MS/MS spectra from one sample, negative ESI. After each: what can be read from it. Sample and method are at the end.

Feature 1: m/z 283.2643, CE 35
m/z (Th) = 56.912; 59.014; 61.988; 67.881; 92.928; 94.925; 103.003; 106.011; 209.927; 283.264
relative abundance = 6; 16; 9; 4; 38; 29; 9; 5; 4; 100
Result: Tentative composition C18H35O2-. Elutes at 9.3 min.

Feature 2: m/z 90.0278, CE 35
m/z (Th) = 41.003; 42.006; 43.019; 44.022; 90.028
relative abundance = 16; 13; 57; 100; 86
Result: The ion is C3H5O3-. The selected precursor is its M+1 isotope peak. Elutes at 9.3 min.

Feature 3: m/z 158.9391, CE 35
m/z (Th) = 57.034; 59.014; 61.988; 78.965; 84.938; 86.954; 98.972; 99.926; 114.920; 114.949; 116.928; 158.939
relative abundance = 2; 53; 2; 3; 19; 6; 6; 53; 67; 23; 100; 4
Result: Reads as inorganic or metal-containing ion. The spectrum may be mixed. Elutes at 9.4 min.

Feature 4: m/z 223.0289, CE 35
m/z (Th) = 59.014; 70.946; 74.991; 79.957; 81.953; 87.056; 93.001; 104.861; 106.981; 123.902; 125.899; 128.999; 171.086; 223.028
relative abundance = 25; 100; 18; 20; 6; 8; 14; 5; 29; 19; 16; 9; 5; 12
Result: Reads as inorganic or metal-containing ion. This scan alone may not settle the call. Elutes at 9.3 min.

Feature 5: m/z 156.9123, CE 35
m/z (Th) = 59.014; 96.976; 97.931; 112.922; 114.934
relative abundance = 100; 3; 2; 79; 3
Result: Neutral losses: CO2 to 112.922. Elutes at 9.3 min.

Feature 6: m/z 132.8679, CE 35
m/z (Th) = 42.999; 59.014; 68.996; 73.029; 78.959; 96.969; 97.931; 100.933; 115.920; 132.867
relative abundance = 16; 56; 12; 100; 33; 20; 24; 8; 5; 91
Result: Not annotated. Elutes at 9.3 min.

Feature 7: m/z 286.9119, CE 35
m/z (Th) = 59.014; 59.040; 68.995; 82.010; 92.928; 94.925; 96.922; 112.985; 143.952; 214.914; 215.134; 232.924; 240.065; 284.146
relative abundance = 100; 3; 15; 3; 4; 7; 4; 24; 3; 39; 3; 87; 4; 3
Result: Reads as inorganic or metal-containing ion. Elutes at 9.4 min.

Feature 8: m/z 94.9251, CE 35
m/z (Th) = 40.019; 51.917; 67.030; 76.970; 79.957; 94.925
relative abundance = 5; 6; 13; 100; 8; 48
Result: Reads as inorganic or metal-containing ion. Elutes at 9.4 min.

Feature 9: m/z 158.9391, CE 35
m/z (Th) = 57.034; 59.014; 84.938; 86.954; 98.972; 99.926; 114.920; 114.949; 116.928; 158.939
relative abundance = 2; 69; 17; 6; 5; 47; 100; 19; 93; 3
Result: Reads as inorganic or metal-containing ion. The spectrum may be mixed. Elutes at 9.3 min.

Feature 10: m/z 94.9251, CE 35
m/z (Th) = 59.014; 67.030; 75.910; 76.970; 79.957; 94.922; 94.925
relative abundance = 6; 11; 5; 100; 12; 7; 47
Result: Reads as inorganic or metal-containing ion. Elutes at 9.3 min.

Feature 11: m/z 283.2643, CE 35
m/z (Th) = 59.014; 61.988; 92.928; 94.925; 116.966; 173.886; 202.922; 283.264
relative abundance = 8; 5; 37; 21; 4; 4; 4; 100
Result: Tentative composition C18H35O2-. Elutes at 9.4 min.

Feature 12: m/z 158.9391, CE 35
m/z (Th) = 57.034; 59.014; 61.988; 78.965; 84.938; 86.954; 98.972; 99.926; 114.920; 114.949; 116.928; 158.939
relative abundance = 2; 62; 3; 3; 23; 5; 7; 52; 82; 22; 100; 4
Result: Reads as inorganic or metal-containing ion. The spectrum may be mixed. Elutes at 9.3 min.

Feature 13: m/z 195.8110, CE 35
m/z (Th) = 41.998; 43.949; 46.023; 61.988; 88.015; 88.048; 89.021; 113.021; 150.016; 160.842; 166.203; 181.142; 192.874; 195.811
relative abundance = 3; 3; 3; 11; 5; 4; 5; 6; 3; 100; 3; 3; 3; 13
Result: Reads as inorganic or metal-containing ion. This scan alone may not settle the call. Elutes at 9.2 min.

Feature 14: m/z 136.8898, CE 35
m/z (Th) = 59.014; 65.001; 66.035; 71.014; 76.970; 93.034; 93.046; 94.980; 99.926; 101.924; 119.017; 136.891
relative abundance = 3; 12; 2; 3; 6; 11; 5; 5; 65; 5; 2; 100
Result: Reads as inorganic or metal-containing ion. Elutes at 9.3 min.

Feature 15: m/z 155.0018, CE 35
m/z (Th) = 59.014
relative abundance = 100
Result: Tentative composition C3H7O5S-. The call may need more than this one scan. Elutes at 9.4 min.
Fragment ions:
- 59.014 C2H3O2-
Candidates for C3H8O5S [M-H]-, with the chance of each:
- LLQ, O=S(=O)(O)CC(O)CO 0.45
- 2,2-dihydroxypropane-1-sulfonic acid, CC(O)(O)CS(=O)(=O)O 0.03
- not listed 0.52

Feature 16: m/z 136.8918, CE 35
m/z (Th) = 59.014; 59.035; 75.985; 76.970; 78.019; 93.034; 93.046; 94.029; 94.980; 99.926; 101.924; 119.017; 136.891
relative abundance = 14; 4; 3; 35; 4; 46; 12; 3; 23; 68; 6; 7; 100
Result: Not annotated. Elutes at 9.4 min.

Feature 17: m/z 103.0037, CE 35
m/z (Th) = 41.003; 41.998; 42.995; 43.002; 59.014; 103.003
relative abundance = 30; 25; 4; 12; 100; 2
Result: Neutral losses: CO2 to 59.014. By mass alone: 59.014 C2H3O2-, 41.003 C2HO-. Elutes at 9.4 min.

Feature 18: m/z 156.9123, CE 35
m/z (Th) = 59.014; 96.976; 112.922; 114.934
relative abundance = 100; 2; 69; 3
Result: Neutral losses: CO2 to 112.922. Elutes at 9.4 min.

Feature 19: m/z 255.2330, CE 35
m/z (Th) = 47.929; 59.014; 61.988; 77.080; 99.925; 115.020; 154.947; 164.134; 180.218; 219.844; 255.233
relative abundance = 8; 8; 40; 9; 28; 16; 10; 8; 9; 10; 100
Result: Tentative composition C16H31O2-. Elutes at 9.4 min.

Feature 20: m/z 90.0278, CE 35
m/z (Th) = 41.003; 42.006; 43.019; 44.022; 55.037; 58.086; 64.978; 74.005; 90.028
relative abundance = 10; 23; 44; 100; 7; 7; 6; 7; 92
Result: The ion is C3H5O3-. The selected precursor is its M+1 isotope peak. Elutes at 9.4 min.

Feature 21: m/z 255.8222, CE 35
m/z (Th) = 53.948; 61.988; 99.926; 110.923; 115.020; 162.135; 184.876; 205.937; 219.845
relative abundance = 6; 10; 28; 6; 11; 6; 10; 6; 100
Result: Reads as inorganic or metal-containing ion. The spectrum may be mixed. Elutes at 9.3 min.

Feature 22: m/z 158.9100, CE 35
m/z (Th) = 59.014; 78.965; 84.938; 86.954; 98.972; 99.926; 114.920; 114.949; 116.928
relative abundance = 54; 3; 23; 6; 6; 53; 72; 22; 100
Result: Reads as inorganic or metal-containing ion. The spectrum may be mixed. Elutes at 9.4 min.

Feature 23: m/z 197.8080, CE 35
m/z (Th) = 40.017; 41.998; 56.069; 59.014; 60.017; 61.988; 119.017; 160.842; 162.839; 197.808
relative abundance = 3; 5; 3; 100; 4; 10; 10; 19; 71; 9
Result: Reads as inorganic or metal-containing ion. This scan alone may not settle the call. Elutes at 9.3 min.

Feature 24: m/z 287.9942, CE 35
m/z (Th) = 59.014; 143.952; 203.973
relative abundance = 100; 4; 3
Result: By mass alone: 59.014 C2H3O2-. Candidate ion formulas, none certain: C8H8N3O5P2- (score 0.29, explains 94%). Elutes at 9.3 min.

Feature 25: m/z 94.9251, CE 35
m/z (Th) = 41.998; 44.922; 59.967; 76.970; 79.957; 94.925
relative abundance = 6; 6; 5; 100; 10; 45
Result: Reads as inorganic or metal-containing ion. Elutes at 9.3 min.

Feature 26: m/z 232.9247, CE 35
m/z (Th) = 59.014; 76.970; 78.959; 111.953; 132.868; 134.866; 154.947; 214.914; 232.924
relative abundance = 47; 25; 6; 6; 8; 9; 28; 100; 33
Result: Reads as inorganic or metal-containing ion. Elutes at 9.4 min.

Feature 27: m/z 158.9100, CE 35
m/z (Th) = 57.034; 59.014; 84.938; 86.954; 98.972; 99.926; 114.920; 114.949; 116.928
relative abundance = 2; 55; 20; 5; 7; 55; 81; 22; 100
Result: Reads as inorganic or metal-containing ion. The spectrum may be mixed. Elutes at 9.3 min.

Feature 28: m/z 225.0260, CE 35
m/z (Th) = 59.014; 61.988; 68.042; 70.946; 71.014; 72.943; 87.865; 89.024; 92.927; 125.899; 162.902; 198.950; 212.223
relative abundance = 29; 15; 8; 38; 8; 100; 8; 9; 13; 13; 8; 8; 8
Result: Reads as inorganic or metal-containing ion. Elutes at 9.3 min.

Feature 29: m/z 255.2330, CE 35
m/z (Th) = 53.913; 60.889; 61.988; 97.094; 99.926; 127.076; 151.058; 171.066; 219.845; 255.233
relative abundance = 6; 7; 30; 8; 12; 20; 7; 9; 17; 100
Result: Tentative composition C16H31O2-. Elutes at 9.3 min.

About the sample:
Species: Homo sapiens
MS platform: Thermo Orbitrap Fusion Lumos Tribrid
Preparation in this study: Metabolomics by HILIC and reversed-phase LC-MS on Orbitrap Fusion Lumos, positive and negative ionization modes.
Method: HILIC negative mode
Material: CAR-T cells
Treatment: untreated control
Health: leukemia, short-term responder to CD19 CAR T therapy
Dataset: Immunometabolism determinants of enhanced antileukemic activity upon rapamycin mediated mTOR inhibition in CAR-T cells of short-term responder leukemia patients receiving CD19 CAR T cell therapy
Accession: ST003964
